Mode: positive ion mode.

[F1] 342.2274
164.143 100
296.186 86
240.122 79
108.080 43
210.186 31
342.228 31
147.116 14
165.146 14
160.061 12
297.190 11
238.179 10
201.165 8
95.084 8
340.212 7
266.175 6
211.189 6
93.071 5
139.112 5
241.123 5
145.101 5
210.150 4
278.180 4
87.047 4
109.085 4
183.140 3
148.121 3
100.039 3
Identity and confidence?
Precursor loses C2H6O to 296.186, C5H8O4 to 210.186. Peaks explained: 296.186 C16H26NO4+, 240.122 C12H18NO4+, 164.143 C11H18N+. Likely formula C18H31NO5 ([M+H]+, ion C18H32NO5+). (p = 0.86). Elutes at 4.5 min.

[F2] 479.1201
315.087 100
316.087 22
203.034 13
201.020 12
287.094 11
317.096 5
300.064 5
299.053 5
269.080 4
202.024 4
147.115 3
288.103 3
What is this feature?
Tentative composition C22H23O12+. This scan alone may not settle the call. (p = 0.75). Elutes at 4.5 min.

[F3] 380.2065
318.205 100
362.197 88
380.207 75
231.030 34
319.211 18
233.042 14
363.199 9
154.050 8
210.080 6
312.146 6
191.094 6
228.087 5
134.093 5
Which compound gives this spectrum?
Assigned ions: 362.197 C20H28NO5+, 154.050 C7H8NO3+. Tentative composition C20H30NO6+. Elutes at 4.7 min.

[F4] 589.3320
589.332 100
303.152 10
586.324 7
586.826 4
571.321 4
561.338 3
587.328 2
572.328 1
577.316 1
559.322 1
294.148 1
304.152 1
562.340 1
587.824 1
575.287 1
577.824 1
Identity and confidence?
Precursor loses H2O to 571.321, CH2O to 559.322. Peaks explained: 571.321 C27H44N6NaO6+, 561.338 C26H46N6NaO6+, 559.322 C26H44N6NaO6+, 303.152 C11H24N2NaO6+. Tentative composition C27H46N6NaO7+. (p = 0.57). Elutes at 4.7 min.

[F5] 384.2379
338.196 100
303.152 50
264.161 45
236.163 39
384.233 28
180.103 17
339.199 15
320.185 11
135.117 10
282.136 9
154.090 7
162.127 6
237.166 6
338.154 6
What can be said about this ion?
Precursor loses C2H6O to 338.196. Tentative composition C20H34NO6+. This scan alone may not settle the call. Elutes at 4.8 min.

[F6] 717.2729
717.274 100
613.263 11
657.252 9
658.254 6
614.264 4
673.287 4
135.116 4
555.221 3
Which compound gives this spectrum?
Precursor loses C2H4O2 to 657.252, C6H10O5 to 555.221. Tentative composition C34H46NaO15+. (p = 0.62). Elutes at 5.2 min.
Ranked candidates for C34H46O15 [M+Na]+: Nomilin glucoside, CC(=O)OC1CC(=O)OC(C)(C)C2CC(=O)C3(C)C(CCC(C)(C(OC4OC(CO)C(O)C(O)C4O)c4ccoc4)C34OC4C(=O)O)C12C: 0.44; something else: 0.56

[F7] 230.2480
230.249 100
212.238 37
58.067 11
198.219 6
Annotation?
Precursor loses H2O to 212.238. Likely formula C14H31NO ([M+H]+, ion C14H32NO+). (p = 0.89). Elutes at 6.1 min.
Ranked candidates for C14H31NO [M+H]+: 12-(dimethylamino)dodecan-6-ol, CCCCCC(O)CCCCCCN(C)C: 0.12; CCCCCCCCC(CN(C)C)C(C)O (in silico): 0.09; 1-(dimethylamino)dodecan-2-ol, CCCCCCCCCCC(O)CN(C)C: 0.03; something else: 0.76

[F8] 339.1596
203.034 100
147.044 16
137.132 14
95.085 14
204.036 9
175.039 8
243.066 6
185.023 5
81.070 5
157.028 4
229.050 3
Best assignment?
Main product ions: 203.034 C11H7O4+, 147.044 C9H7O2+, 137.132 C10H17+, 95.085 C7H11+. [M+H]+ of C21H22O4; probably 8-geranyloxypsoralen, CC(C)=CCCC(C)=CCOc1c2occc2cc2ccc(=O)oc12 or a near isomer. Likely class: Coumarins and derivatives. (p = 0.71). Elutes at 7.7 min.
Ranked candidates for C21H22O4 [M+H]+: 8-geranyloxypsoralen, CC(C)=CCCC(C)=CCOc1c2occc2cc2ccc(=O)oc12: 0.26; CC1=C(COc2c3occc3cc3ccc(=O)oc23)CC(C)(C)CC1: 0.08; something else: 0.66

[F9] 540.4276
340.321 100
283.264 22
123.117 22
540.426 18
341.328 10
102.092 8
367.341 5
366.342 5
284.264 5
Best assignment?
Likely formula C31H57NO6 ([M+H]+, ion C31H58NO6+). Likely class: Fatty Acyls. (p = 0.81). Elutes at 7.9 min.
Ranked candidates for C31H57NO6 [M+H]+: CCCCCCCCCCCCCCCC(=O)OCCN1C(C)(C)CC(OC(=O)CCC(=O)O)CC1(C)C (in silico): 0.23; something else: 0.77

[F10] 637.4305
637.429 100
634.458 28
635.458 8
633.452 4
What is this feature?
Tentative composition C34H62NaO9+. Another ion of the same compound would help confirm this. Elutes at 8.5 min.

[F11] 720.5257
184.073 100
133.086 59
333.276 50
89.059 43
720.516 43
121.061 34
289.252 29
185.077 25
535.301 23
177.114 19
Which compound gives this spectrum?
Fragments with one fitting formula: 133.086 C6H13O3+, 89.059 C4H9O2+. Commonly read as 133.086 (polyethylene glycol unit), 89.059 (polyethylene glycol unit), though other structures fit. Formula: undetermined. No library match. Elutes at 8.5 min.

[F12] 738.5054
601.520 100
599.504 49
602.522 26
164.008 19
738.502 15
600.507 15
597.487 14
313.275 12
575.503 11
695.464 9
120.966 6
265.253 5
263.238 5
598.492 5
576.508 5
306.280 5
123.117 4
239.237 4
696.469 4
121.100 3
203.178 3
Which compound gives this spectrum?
Precursor loses C2H8NO4P to 597.487. Main product ions: 265.253 C18H33O+, 164.008 C2H8NNaO4P+. Likely formula C39H74NO8P ([M+Na]+, ion C39H74NNaO8P+). Likely class: Glycerophospholipids. (p = 0.83). Elutes at 9.3 min.

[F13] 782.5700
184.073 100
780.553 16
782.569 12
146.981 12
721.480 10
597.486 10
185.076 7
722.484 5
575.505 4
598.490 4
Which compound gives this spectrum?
Tentative composition C44H81NO8P+. Likely class: Glycerophospholipids. (p = 0.70). Elutes at 10.4 min.

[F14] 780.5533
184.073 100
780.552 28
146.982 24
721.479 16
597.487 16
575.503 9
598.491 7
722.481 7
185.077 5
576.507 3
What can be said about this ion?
Precursor loses C3H9N to 721.479. Fragment formulas: 721.479 C39H71NaO8P+, 146.982 C2H5NaO4P+. Tentative composition C42H80NNaO8P+. Likely class: Glycerophospholipids. (p = 0.62). Elutes at 10.5 min.

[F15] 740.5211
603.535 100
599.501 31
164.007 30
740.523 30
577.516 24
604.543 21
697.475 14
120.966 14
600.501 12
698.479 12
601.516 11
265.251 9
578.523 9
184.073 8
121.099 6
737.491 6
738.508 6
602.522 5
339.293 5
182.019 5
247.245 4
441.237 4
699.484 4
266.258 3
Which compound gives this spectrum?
Precursor loses C2H8NO4P to 599.501. Tentative composition C41H75NO8P+. Likely class: Glycerophospholipids. This scan alone may not settle the call. (p = 0.83). Elutes at 10.8 min.

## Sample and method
Source given for the study: food metagenome
Mass spectrometer: maXis
This injection: extract: ethanol-water (19:1); material: Lemon_raw; method: C18 reverse phase UHPLC, ESI positive, Bruker maXis impact HD; setting: solid material, frozen; food category: food_source_plant
Dataset: GFOP - Food - Beverage - Data set 1
Tags: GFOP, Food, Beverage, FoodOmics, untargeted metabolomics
